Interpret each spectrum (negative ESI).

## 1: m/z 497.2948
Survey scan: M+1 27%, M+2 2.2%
Masse 79.9065 Int. 14
Masse 88.9300 Int. 14
Masse 96.9600 Int. 511 [HO4S-]
Masse 153.2027 Int. 15
Masse 497.2941 Int. 1000 [precursor]
Interpretation: Ion formula probably C27H45O6S-. Class: Steroids and steroid derivatives. RT = 12.7 min CE 30.
Structure candidates for C27H46O6S [M-H]-, most likely first: CC(C)CCCC(CO)C1CCC2C3CC=C4C(O)C(OS(=O)(=O)O)CCC4(C)C3CCC12C: 0.08 | CC(C)C(CCC(C)C1CCC2C3C(O)CC4CC(=O)CCC4(C)C3CCC12C)OS(=O)(=O)O (in silico): 0.07 | CC(C)CCCC(COS(=O)(=O)O)C1CCC2C3CC=C4C(O)C(O)CCC4(C)C3CCC12C: 0.05 | CC(COS(=O)(=O)O)C(=O)CCC(C)C1CCC2C3C(O)CC4CCCCC4(C)C3CCC12C: 0.03 | other: 0.77

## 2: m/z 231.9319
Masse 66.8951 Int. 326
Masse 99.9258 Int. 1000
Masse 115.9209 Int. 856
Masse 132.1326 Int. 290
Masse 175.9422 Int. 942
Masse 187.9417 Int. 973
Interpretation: Reads as inorganic or metal-containing ion. RT = 12.7 min CE 30.

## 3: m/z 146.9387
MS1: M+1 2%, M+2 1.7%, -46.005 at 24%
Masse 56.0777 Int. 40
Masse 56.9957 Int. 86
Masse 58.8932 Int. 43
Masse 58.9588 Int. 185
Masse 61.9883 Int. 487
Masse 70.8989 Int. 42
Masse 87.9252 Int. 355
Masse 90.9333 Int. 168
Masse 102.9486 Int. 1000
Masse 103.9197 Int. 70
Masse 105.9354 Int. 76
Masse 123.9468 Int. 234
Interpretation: Reads as inorganic or metal-containing ion. RT = 12.9 min CE 30.

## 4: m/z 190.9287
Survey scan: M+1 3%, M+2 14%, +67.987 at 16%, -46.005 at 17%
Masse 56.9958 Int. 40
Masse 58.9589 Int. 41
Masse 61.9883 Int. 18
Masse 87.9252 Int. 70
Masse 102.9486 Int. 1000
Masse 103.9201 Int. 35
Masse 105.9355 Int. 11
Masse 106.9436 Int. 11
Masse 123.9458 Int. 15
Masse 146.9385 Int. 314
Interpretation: Reads as inorganic or metal-containing ion. RT = 13.1 min CE 30.

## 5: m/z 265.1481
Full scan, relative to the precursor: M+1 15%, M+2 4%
Masse 78.9587 Int. 30
Masse 96.9599 Int. 500 [HO4S-]
Masse 145.0779 Int. 14
Masse 265.1476 Int. 1000 [precursor]
Interpretation: Likely formula C12H26O4S ([M-H]-, ion C12H25O4S-). RT = 13.1 min CE 30.
Structure candidates for C12H26O4S [M-H]-, most likely first: Dodecyl sulfate, CCCCCCCCCCCCOS(=O)(=O)O: 0.30 | dodecan-5-yl hydrogen sulfate, CCCCCCCC(CCCC)OS(=O)(=O)O: 0.04 | dodecan-4-yl hydrogen sulfate, CCCCCCCCC(CCC)OS(=O)(=O)O: 0.03 | other: 0.63

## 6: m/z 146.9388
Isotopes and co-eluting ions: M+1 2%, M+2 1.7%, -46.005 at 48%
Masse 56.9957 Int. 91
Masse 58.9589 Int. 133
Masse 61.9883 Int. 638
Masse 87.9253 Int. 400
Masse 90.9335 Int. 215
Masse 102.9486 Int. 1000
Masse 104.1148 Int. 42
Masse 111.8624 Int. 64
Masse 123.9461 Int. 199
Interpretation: Reads as inorganic or metal-containing ion. RT = 13.2 min CE 30.

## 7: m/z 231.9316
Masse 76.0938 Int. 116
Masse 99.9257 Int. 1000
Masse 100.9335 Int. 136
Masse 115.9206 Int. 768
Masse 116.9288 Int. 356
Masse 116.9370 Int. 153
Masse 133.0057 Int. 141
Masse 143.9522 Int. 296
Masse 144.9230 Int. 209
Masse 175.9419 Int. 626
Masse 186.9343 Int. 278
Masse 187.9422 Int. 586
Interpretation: Reads as inorganic or metal-containing ion. RT = 13.4 min CE 30.

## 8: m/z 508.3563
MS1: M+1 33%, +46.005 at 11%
Masse 78.9590 Int. 856 [O3P-]
Masse 140.0118 Int. 908 [C2H7NO4P-]
Masse 183.9827 Int. 16
Masse 508.3573 Int. 1000 [precursor]
Interpretation: Tentatively CC(C)CCCC(C)C1CCC2C3CC=C4CC(OP(=O)(O)OCCN)CCC4(C)C3CCC12C or a related isomer (C29H52NO4P, [M-H]-). RT = 13.4 min CE 30.
Structure candidates for C29H52NO4P [M-H]-, most likely first: CC(C)CCCC(C)C1CCC2C3CC=C4CC(OP(=O)(O)OCCN)CCC4(C)C3CCC12C: 0.47 | other: 0.53

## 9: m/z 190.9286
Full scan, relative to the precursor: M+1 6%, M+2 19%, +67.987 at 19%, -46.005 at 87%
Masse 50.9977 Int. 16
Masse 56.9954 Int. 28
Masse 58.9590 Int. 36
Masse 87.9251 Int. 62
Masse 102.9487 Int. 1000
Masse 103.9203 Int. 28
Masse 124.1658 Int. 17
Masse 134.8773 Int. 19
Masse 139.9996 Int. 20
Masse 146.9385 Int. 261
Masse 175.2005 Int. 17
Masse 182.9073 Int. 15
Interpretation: Reads as inorganic or metal-containing ion. RT = 13.4 min CE 30.

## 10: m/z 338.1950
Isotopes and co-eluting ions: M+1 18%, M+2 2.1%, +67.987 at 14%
Masse 68.0585 Int. 17
Masse 88.0403 Int. 1000 [C3H6NO2-]
Masse 89.0437 Int. 11
Masse 183.1752 Int. 11
Masse 226.2176 Int. 81 [C14H28NO-]
Masse 270.2073 Int. 633 [C15H28NO3- (loss of CHNaO2)]
Masse 271.2103 Int. 36
Masse 338.1949 Int. 292 [precursor]
Interpretation: Likely formula C15H29NO3 ([M-H+HCOONa]-, ion C16H29NNaO5-). Another ion of the same compound would help confirm this. RT = 13.5 min CE 30.

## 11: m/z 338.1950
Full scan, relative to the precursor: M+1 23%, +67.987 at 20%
Masse 69.9651 Int. 16
Masse 88.0403 Int. 1000 [C3H6NO2-]
Masse 226.2175 Int. 80 [C14H28NO-]
Masse 270.1847 Int. 12
Masse 270.2074 Int. 771 [C15H28NO3- (loss of CHNaO2)]
Masse 271.2104 Int. 48
Masse 338.1951 Int. 377 [precursor]
Interpretation: Tentatively N-Dodecanoyl-N-methylglycine, CCCCCCCCCCCC(=O)N(C)CC(=O)O or a related isomer (C15H29NO3, [M-H+HCOONa]-). Another ion of the same compound would help confirm this. RT = 13.7 min CE 30.

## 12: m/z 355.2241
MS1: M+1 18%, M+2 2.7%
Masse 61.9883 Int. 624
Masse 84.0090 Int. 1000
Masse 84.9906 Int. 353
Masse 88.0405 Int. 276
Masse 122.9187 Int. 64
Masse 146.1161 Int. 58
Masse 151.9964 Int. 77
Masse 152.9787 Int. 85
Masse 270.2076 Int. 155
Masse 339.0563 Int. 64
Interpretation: No confident match or formula. RT = 13.8 min CE 30.

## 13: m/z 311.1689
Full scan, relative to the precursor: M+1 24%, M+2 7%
Masse 60.0883 Int. 9
Masse 84.9904 Int. 12
Masse 149.0967 Int. 13 [C10H13O-]
Masse 179.2174 Int. 10
Masse 183.0120 Int. 105 [C8H7O3S-]
Masse 184.0211 Int. 14
Masse 246.9219 Int. 12
Masse 311.1688 Int. 1000 [precursor]
Interpretation: Likely formula C17H28O3S ([M-H]-, ion C17H27O3S-). RT = 13.8 min CE 30.
Structure candidates for C17H28O3S [M-H]-, most likely first: 4-undecan-3-ylbenzenesulfonic acid, CCCCCCCCC(CC)c1ccc(S(=O)(=O)O)cc1: 0.27 | C11-LAS, CCCCCCC(CCCC)c1ccc(S(=O)(=O)O)cc1: 0.17 | 4-undecylbenzenesulfonic acid, CCCCCCCCCCCc1ccc(S(=O)(=O)O)cc1: 0.14 | 4-undecan-2-ylbenzenesulfonic acid, CCCCCCCCCC(C)c1ccc(S(=O)(=O)O)cc1: 0.05 | other: 0.37

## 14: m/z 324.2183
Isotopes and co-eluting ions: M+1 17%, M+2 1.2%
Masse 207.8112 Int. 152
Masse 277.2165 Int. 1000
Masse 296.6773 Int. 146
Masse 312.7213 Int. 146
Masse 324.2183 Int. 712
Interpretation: Likely formula C18H31NO4 ([M-H]-, ion C18H30NO4-). RT = 13.8 min CE 30.

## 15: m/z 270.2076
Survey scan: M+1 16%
Masse 88.0403 Int. 1000 [C3H6NO2-]
Masse 89.0435 Int. 10
Masse 183.1751 Int. 13
Masse 226.2175 Int. 76 [C14H28NO- (loss of CO2)]
Masse 270.2071 Int. 341 [precursor]
Interpretation: Likely N-Dodecanoyl-N-methylglycine, CCCCCCCCCCCC(=O)N(C)CC(=O)O or a close isomer (C15H29NO3, [M-H]-). RT = 13.8 min CE 30.
Structure candidates for C15H29NO3 [M-H]-, most likely first: N-Dodecanoyl-N-methylglycine, CCCCCCCCCCCC(=O)N(C)CC(=O)O: 0.40 | 2-(dodecanoylamino)propanoic acid, CCCCCCCCCCCC(=O)NC(C)C(=O)O: 0.06 | other: 0.54

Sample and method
Instrument: Thermo Scientific Q Exactive Plus
